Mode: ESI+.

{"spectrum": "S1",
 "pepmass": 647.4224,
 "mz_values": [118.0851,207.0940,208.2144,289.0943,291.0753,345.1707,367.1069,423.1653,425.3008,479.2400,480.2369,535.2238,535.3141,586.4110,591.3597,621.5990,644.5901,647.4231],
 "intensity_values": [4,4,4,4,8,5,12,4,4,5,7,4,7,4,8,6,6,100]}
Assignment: Neutral losses: C4H8 to 591.3597. By mass alone: 118.0851 C5H12NO2+. No formula scored well. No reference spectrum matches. Elutes at 8.9 min.

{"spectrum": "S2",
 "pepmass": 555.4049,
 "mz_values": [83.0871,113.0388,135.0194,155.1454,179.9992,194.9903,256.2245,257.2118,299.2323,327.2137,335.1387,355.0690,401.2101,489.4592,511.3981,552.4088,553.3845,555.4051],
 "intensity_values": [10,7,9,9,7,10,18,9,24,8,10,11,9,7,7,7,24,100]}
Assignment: By mass alone: 113.0388 C9H5+. No formula scored well. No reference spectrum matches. Elutes at 8.9 min.

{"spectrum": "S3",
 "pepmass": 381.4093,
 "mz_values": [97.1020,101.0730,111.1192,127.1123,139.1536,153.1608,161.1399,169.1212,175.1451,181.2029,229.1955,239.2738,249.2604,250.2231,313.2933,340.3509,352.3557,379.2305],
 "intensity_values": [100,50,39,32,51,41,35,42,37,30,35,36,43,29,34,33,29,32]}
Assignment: Tentative composition C26H53O+. Some main peaks are unassigned, so the spectrum may be mixed. Elutes at 9.0 min.

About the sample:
Organism or sample type: Homo sapiens
Instrument: maXis
Preparation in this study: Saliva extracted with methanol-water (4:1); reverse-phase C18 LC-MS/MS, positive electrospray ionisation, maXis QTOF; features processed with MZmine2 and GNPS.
Clinical group: severe dental caries
Extract: methanol-water (4:1)
Dentition stage: Mixed
Method: C18 reverse phase, ESI positive, maXis
Material: saliva
Project: Children Saliva
